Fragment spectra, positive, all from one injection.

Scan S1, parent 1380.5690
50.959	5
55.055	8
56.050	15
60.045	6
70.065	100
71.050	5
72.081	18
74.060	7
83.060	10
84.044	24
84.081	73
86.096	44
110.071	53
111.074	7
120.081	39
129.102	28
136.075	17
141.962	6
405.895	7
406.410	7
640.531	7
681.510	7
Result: Fragments with one fitting formula: 136.075 C8H10NO+, 129.102 C6H13N2O+, 120.081 C8H10N+, 110.071 C5H8N3+, 86.096 C5H12N+, 84.081 C5H10N+, 84.044 C4H6NO+, 83.060 C4H7N2+, 74.060 C3H8NO+, 72.081 C4H10N+, 70.065 C4H8N+, 60.045 C2H6NO+, 56.050 C3H6N+, 55.055 C4H7+. Often a marker: 136.075 (tyrosine immonium), 120.081 (phenylalanine immonium), 110.071 (histidine immonium); isomers are possible. Formula: undetermined. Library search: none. Retention time: 4.9 min.

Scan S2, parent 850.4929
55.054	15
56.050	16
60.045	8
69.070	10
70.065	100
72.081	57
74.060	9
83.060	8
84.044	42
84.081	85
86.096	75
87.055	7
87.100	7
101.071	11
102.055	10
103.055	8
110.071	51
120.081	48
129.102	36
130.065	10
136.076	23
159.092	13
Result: Fragments with one fitting formula: 159.092 C10H11N2+, 136.076 C8H10NO+, 130.065 C9H8N+, 120.081 C8H10N+, 110.071 C5H8N3+, 103.055 C8H7+, 102.055 C4H8NO2+, 101.071 C4H9N2O+, 87.055 C3H7N2O+, 86.096 C5H12N+, 84.081 C5H10N+, 84.044 C4H6NO+, 83.060 C4H7N2+, 74.060 C3H8NO+, 72.081 C4H10N+, 70.065 C4H8N+, 69.070 C5H9+, 60.045 C2H6NO+, 56.050 C3H6N+, 55.054 C4H7+. Often a marker: 136.076 (tyrosine immonium), 120.081 (phenylalanine immonium), 110.071 (histidine immonium); isomers are possible. Formula: undetermined. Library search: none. Retention time: 4.9 min.

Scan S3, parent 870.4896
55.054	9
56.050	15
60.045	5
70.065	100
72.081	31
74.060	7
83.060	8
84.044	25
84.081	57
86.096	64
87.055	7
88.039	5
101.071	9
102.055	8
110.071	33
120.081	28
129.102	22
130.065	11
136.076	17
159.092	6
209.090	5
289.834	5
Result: Fragments with one fitting formula: 136.076 C8H10NO+, 130.065 C9H8N+, 129.102 C6H13N2O+, 120.081 C8H10N+, 110.071 C5H8N3+, 102.055 C4H8NO2+, 101.071 C4H9N2O+, 87.055 C3H7N2O+, 86.096 C5H12N+, 84.081 C5H10N+, 84.044 C4H6NO+, 83.060 C4H7N2+, 74.060 C3H8NO+, 72.081 C4H10N+, 70.065 C4H8N+, 60.045 C2H6NO+, 56.050 C3H6N+, 55.054 C4H7+. Often a marker: 136.076 (tyrosine immonium), 120.081 (phenylalanine immonium), 110.071 (histidine immonium); isomers are possible. Formula: undetermined. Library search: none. Retention time: 4.9 min.

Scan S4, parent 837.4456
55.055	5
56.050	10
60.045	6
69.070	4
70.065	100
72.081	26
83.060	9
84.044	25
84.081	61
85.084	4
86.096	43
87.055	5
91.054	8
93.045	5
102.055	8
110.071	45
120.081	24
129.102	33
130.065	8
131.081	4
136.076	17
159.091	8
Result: Fragments with one fitting formula: 159.091 C10H11N2+, 136.076 C8H10NO+, 130.065 C9H8N+, 129.102 C6H13N2O+, 120.081 C8H10N+, 110.071 C5H8N3+, 102.055 C4H8NO2+, 93.045 C5H5N2+, 91.054 C7H7+, 86.096 C5H12N+, 84.081 C5H10N+, 84.044 C4H6NO+, 83.060 C4H7N2+, 72.081 C4H10N+, 70.065 C4H8N+, 60.045 C2H6NO+, 56.050 C3H6N+. Often a marker: 136.076 (tyrosine immonium), 120.081 (phenylalanine immonium), 110.071 (histidine immonium); isomers are possible. Formula: undetermined. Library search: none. Retention time: 4.9 min.

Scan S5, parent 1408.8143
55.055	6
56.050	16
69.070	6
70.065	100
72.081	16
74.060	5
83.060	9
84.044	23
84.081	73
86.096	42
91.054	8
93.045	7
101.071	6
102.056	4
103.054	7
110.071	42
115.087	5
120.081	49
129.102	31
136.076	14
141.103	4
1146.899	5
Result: Fragments with one fitting formula: 136.076 C8H10NO+, 129.102 C6H13N2O+, 120.081 C8H10N+, 115.087 C5H11N2O+, 110.071 C5H8N3+, 103.054 C8H7+, 101.071 C4H9N2O+, 93.045 C5H5N2+, 91.054 C7H7+, 86.096 C5H12N+, 84.081 C5H10N+, 84.044 C4H6NO+, 83.060 C4H7N2+, 72.081 C4H10N+, 70.065 C4H8N+, 69.070 C5H9+, 56.050 C3H6N+, 55.055 C4H7+. Often a marker: 120.081 (phenylalanine immonium), 110.071 (histidine immonium), 86.096 (leucine or isoleucine immonium); isomers are possible. Formula: undetermined. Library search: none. Retention time: 4.9 min.

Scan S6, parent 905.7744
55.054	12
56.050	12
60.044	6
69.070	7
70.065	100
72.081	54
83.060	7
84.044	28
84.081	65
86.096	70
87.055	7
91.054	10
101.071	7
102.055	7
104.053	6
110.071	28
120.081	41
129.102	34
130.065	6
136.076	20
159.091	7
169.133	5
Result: Fragments with one fitting formula: 169.133 C9H17N2O+, 159.091 C10H11N2+, 136.076 C8H10NO+, 130.065 C9H8N+, 129.102 C6H13N2O+, 120.081 C8H10N+, 110.071 C5H8N3+, 102.055 C4H8NO2+, 101.071 C4H9N2O+, 91.054 C7H7+, 87.055 C3H7N2O+, 86.096 C5H12N+, 84.081 C5H10N+, 84.044 C4H6NO+, 83.060 C4H7N2+, 72.081 C4H10N+, 70.065 C4H8N+, 69.070 C5H9+, 60.044 C2H6NO+, 56.050 C3H6N+, 55.054 C4H7+. Often a marker: 136.076 (tyrosine immonium), 120.081 (phenylalanine immonium), 110.071 (histidine immonium); isomers are possible. Formula: undetermined. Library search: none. Retention time: 4.9 min.

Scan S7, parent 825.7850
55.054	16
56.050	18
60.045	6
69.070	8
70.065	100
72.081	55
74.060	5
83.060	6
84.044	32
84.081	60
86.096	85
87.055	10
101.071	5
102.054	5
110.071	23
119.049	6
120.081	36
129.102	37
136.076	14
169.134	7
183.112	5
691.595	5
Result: Fragments with one fitting formula: 169.134 C9H17N2O+, 136.076 C8H10NO+, 129.102 C6H13N2O+, 120.081 C8H10N+, 110.071 C5H8N3+, 102.054 C4H8NO2+, 101.071 C4H9N2O+, 87.055 C3H7N2O+, 86.096 C5H12N+, 84.081 C5H10N+, 84.044 C4H6NO+, 83.060 C4H7N2+, 72.081 C4H10N+, 70.065 C4H8N+, 69.070 C5H9+, 60.045 C2H6NO+, 56.050 C3H6N+, 55.054 C4H7+. Often a marker: 120.081 (phenylalanine immonium), 110.071 (histidine immonium), 86.096 (leucine or isoleucine immonium); isomers are possible. Formula: undetermined. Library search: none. Retention time: 4.9 min.

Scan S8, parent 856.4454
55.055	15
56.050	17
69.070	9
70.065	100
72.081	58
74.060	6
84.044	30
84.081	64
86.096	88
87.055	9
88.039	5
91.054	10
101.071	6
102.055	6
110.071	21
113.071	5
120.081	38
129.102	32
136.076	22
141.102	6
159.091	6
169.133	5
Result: Fragments with one fitting formula: 159.091 C10H11N2+, 141.102 C7H13N2O+, 136.076 C8H10NO+, 129.102 C6H13N2O+, 120.081 C8H10N+, 113.071 C5H9N2O+, 110.071 C5H8N3+, 102.055 C4H8NO2+, 101.071 C4H9N2O+, 91.054 C7H7+, 87.055 C3H7N2O+, 86.096 C5H12N+, 84.081 C5H10N+, 84.044 C4H6NO+, 74.060 C3H8NO+, 72.081 C4H10N+, 70.065 C4H8N+, 69.070 C5H9+, 56.050 C3H6N+, 55.055 C4H7+. Often a marker: 136.076 (tyrosine immonium), 120.081 (phenylalanine immonium), 110.071 (histidine immonium); isomers are possible. Formula: undetermined. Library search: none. Retention time: 4.9 min.

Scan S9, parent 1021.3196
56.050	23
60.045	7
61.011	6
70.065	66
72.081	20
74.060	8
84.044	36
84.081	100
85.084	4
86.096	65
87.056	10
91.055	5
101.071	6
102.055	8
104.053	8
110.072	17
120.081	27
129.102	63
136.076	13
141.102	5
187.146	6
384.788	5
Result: Fragments with one fitting formula: 136.076 C8H10NO+, 129.102 C6H13N2O+, 120.081 C8H10N+, 102.055 C4H8NO2+, 101.071 C4H9N2O+, 91.055 C7H7+, 87.056 C3H7N2O+, 86.096 C5H12N+, 84.081 C5H10N+, 84.044 C4H6NO+, 74.060 C3H8NO+, 72.081 C4H10N+, 70.065 C4H8N+, 60.045 C2H6NO+, 56.050 C3H6N+. Often a marker: 120.081 (phenylalanine immonium), 86.096 (leucine or isoleucine immonium), 84.081 (lysine or pipecolate immonium); isomers are possible. Formula: undetermined. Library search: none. Retention time: 4.9 min.

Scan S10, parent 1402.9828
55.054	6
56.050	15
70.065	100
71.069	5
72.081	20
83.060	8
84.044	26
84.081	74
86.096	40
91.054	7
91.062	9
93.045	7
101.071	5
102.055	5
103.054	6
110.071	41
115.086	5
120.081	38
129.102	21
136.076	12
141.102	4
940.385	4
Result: Fragments with one fitting formula: 136.076 C8H10NO+, 129.102 C6H13N2O+, 120.081 C8H10N+, 110.071 C5H8N3+, 103.054 C8H7+, 93.045 C5H5N2+, 91.054 C7H7+, 86.096 C5H12N+, 84.081 C5H10N+, 84.044 C4H6NO+, 83.060 C4H7N2+, 72.081 C4H10N+, 70.065 C4H8N+, 56.050 C3H6N+, 55.054 C4H7+. Often a marker: 120.081 (phenylalanine immonium), 110.071 (histidine immonium), 86.096 (leucine or isoleucine immonium); isomers are possible. Formula: undetermined. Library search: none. Retention time: 4.9 min.

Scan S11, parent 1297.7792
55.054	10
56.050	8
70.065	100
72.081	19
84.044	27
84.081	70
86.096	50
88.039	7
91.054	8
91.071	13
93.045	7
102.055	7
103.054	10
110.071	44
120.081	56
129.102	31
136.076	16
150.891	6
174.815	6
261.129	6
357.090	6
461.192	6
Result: Fragments with one fitting formula: 136.076 C8H10NO+, 129.102 C6H13N2O+, 120.081 C8H10N+, 110.071 C5H8N3+, 103.054 C8H7+, 102.055 C4H8NO2+, 93.045 C5H5N2+, 91.054 C7H7+, 88.039 C3H6NO2+, 86.096 C5H12N+, 84.081 C5H10N+, 84.044 C4H6NO+, 72.081 C4H10N+, 70.065 C4H8N+, 56.050 C3H6N+, 55.054 C4H7+. Often a marker: 136.076 (tyrosine immonium), 120.081 (phenylalanine immonium), 110.071 (histidine immonium); isomers are possible. Formula: undetermined. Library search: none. Retention time: 5.0 min.

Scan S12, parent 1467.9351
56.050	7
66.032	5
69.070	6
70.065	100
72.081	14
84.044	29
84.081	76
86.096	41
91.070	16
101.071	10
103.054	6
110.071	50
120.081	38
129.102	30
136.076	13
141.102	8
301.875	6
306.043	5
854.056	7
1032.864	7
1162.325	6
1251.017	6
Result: Fragments with one fitting formula: 141.102 C7H13N2O+, 136.076 C8H10NO+, 129.102 C6H13N2O+, 120.081 C8H10N+, 110.071 C5H8N3+, 103.054 C8H7+, 101.071 C4H9N2O+, 86.096 C5H12N+, 84.081 C5H10N+, 84.044 C4H6NO+, 72.081 C4H10N+, 70.065 C4H8N+, 69.070 C5H9+, 56.050 C3H6N+. Often a marker: 120.081 (phenylalanine immonium), 110.071 (histidine immonium), 86.096 (leucine or isoleucine immonium); isomers are possible. Formula: undetermined. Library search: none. Retention time: 5.0 min.

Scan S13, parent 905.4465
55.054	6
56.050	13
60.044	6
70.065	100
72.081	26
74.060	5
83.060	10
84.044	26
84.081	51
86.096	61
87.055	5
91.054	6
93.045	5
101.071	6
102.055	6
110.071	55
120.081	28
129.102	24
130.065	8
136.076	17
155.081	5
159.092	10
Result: Fragments with one fitting formula: 159.092 C10H11N2+, 136.076 C8H10NO+, 130.065 C9H8N+, 129.102 C6H13N2O+, 120.081 C8H10N+, 110.071 C5H8N3+, 102.055 C4H8NO2+, 101.071 C4H9N2O+, 91.054 C7H7+, 87.055 C3H7N2O+, 86.096 C5H12N+, 84.081 C5H10N+, 84.044 C4H6NO+, 83.060 C4H7N2+, 74.060 C3H8NO+, 72.081 C4H10N+, 70.065 C4H8N+, 60.044 C2H6NO+, 56.050 C3H6N+, 55.054 C4H7+. Often a marker: 136.076 (tyrosine immonium), 120.081 (phenylalanine immonium), 110.071 (histidine immonium); isomers are possible. Formula: undetermined. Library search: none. Retention time: 5.0 min.

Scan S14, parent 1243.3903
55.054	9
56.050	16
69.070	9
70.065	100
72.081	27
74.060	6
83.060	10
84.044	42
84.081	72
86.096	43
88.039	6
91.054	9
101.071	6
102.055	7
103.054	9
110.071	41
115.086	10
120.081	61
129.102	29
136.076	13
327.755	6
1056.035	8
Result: Fragments with one fitting formula: 136.076 C8H10NO+, 129.102 C6H13N2O+, 120.081 C8H10N+, 115.086 C5H11N2O+, 110.071 C5H8N3+, 103.054 C8H7+, 102.055 C4H8NO2+, 101.071 C4H9N2O+, 91.054 C7H7+, 88.039 C3H6NO2+, 86.096 C5H12N+, 84.081 C5H10N+, 84.044 C4H6NO+, 83.060 C4H7N2+, 74.060 C3H8NO+, 72.081 C4H10N+, 70.065 C4H8N+, 69.070 C5H9+, 56.050 C3H6N+, 55.054 C4H7+. Often a marker: 120.081 (phenylalanine immonium), 110.071 (histidine immonium), 86.096 (leucine or isoleucine immonium); isomers are possible. Formula: undetermined. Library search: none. Retention time: 5.0 min.

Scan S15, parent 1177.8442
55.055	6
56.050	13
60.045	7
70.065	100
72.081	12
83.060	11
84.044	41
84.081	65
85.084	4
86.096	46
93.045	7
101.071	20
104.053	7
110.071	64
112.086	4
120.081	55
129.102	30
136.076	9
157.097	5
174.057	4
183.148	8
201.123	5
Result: Fragments with one fitting formula: 157.097 C7H13N2O2+, 136.076 C8H10NO+, 129.102 C6H13N2O+, 120.081 C8H10N+, 110.071 C5H8N3+, 101.071 C4H9N2O+, 93.045 C5H5N2+, 86.096 C5H12N+, 84.081 C5H10N+, 84.044 C4H6NO+, 83.060 C4H7N2+, 72.081 C4H10N+, 70.065 C4H8N+, 60.045 C2H6NO+, 56.050 C3H6N+, 55.055 C4H7+. Often a marker: 120.081 (phenylalanine immonium), 110.071 (histidine immonium), 86.096 (leucine or isoleucine immonium); isomers are possible. Formula: undetermined. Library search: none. Retention time: 5.0 min.

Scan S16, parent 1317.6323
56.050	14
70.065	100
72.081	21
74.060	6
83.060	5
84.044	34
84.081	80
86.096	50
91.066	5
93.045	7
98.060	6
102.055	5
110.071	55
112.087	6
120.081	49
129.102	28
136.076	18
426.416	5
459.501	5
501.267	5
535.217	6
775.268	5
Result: Fragments with one fitting formula: 136.076 C8H10NO+, 129.102 C6H13N2O+, 120.081 C8H10N+, 112.087 C5H10N3+, 110.071 C5H8N3+, 102.055 C4H8NO2+, 98.060 C5H8NO+, 93.045 C5H5N2+, 86.096 C5H12N+, 84.081 C5H10N+, 84.044 C4H6NO+, 83.060 C4H7N2+, 74.060 C3H8NO+, 72.081 C4H10N+, 70.065 C4H8N+, 56.050 C3H6N+. Often a marker: 136.076 (tyrosine immonium), 120.081 (phenylalanine immonium), 110.071 (histidine immonium); isomers are possible. Formula: undetermined. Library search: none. Retention time: 5.0 min.

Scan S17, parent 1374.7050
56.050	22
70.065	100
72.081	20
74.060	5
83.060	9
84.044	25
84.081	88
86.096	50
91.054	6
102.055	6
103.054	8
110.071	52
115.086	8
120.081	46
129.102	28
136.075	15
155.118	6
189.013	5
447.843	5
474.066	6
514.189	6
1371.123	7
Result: Fragments with one fitting formula: 136.075 C8H10NO+, 129.102 C6H13N2O+, 120.081 C8H10N+, 115.086 C5H11N2O+, 110.071 C5H8N3+, 103.054 C8H7+, 102.055 C4H8NO2+, 91.054 C7H7+, 86.096 C5H12N+, 84.081 C5H10N+, 84.044 C4H6NO+, 83.060 C4H7N2+, 72.081 C4H10N+, 70.065 C4H8N+, 56.050 C3H6N+. Often a marker: 120.081 (phenylalanine immonium), 110.071 (histidine immonium), 86.096 (leucine or isoleucine immonium); isomers are possible. Formula: undetermined. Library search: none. Retention time: 5.0 min.

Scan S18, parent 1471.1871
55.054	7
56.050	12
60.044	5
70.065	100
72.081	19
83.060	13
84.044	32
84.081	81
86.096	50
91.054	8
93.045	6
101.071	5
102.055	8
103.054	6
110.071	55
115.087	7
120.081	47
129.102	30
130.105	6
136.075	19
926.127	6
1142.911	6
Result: Fragments with one fitting formula: 136.075 C8H10NO+, 129.102 C6H13N2O+, 120.081 C8H10N+, 115.087 C5H11N2O+, 110.071 C5H8N3+, 103.054 C8H7+, 102.055 C4H8NO2+, 93.045 C5H5N2+, 91.054 C7H7+, 86.096 C5H12N+, 84.081 C5H10N+, 84.044 C4H6NO+, 83.060 C4H7N2+, 72.081 C4H10N+, 70.065 C4H8N+, 60.044 C2H6NO+, 56.050 C3H6N+, 55.054 C4H7+. Often a marker: 136.075 (tyrosine immonium), 120.081 (phenylalanine immonium), 110.071 (histidine immonium); isomers are possible. Formula: undetermined. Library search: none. Retention time: 5.0 min.

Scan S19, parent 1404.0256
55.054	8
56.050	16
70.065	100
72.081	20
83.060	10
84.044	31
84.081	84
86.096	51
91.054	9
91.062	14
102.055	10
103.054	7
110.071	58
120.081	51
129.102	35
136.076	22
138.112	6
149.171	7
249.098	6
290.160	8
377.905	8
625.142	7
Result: Fragments with one fitting formula: 136.076 C8H10NO+, 129.102 C6H13N2O+, 120.081 C8H10N+, 110.071 C5H8N3+, 103.054 C8H7+, 102.055 C4H8NO2+, 91.054 C7H7+, 86.096 C5H12N+, 84.081 C5H10N+, 84.044 C4H6NO+, 83.060 C4H7N2+, 72.081 C4H10N+, 70.065 C4H8N+, 56.050 C3H6N+, 55.054 C4H7+. Often a marker: 136.076 (tyrosine immonium), 120.081 (phenylalanine immonium), 110.071 (histidine immonium); isomers are possible. Formula: undetermined. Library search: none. Retention time: 5.0 min.

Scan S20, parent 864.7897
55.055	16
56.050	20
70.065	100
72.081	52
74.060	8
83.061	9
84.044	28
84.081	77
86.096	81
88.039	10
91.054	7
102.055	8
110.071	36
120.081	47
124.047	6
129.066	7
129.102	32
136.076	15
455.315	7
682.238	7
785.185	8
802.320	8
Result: Fragments with one fitting formula: 136.076 C8H10NO+, 129.102 C6H13N2O+, 129.066 C5H9N2O2+, 120.081 C8H10N+, 110.071 C5H8N3+, 102.055 C4H8NO2+, 91.054 C7H7+, 88.039 C3H6NO2+, 86.096 C5H12N+, 84.081 C5H10N+, 84.044 C4H6NO+, 83.061 C4H7N2+, 74.060 C3H8NO+, 72.081 C4H10N+, 70.065 C4H8N+, 56.050 C3H6N+, 55.055 C4H7+. Often a marker: 120.081 (phenylalanine immonium), 110.071 (histidine immonium), 86.096 (leucine or isoleucine immonium); isomers are possible. Formula: undetermined. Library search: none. Retention time: 5.0 min.

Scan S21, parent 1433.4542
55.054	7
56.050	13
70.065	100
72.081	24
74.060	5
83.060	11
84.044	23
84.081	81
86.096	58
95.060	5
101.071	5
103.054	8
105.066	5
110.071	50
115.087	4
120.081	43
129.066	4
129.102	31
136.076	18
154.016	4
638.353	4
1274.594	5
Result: Fragments with one fitting formula: 136.076 C8H10NO+, 129.102 C6H13N2O+, 120.081 C8H10N+, 110.071 C5H8N3+, 105.066 C3H9N2O2+, 103.054 C8H7+, 101.071 C4H9N2O+, 86.096 C5H12N+, 84.081 C5H10N+, 84.044 C4H6NO+, 83.060 C4H7N2+, 74.060 C3H8NO+, 72.081 C4H10N+, 70.065 C4H8N+, 56.050 C3H6N+, 55.054 C4H7+. Often a marker: 136.076 (tyrosine immonium), 120.081 (phenylalanine immonium), 110.071 (histidine immonium); isomers are possible. Formula: undetermined. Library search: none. Retention time: 5.0 min.

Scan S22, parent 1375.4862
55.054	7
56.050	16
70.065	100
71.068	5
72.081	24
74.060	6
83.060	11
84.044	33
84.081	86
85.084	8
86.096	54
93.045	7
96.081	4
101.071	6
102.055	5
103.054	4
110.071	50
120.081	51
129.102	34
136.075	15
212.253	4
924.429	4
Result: Fragments with one fitting formula: 136.075 C8H10NO+, 129.102 C6H13N2O+, 120.081 C8H10N+, 110.071 C5H8N3+, 101.071 C4H9N2O+, 93.045 C5H5N2+, 86.096 C5H12N+, 84.081 C5H10N+, 84.044 C4H6NO+, 83.060 C4H7N2+, 74.060 C3H8NO+, 72.081 C4H10N+, 70.065 C4H8N+, 56.050 C3H6N+, 55.054 C4H7+. Often a marker: 120.081 (phenylalanine immonium), 110.071 (histidine immonium), 86.096 (leucine or isoleucine immonium); isomers are possible. Formula: undetermined. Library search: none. Retention time: 5.0 min.

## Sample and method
Organism or sample type: Mus musculus
MS platform: Q Exactive
Preparation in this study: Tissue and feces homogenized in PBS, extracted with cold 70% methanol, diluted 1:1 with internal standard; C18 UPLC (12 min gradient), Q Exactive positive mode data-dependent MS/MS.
Sample metadata: material: gallbladder; extract: 70% methanol
Title: BAAT knockout mouse metabolome
Accession: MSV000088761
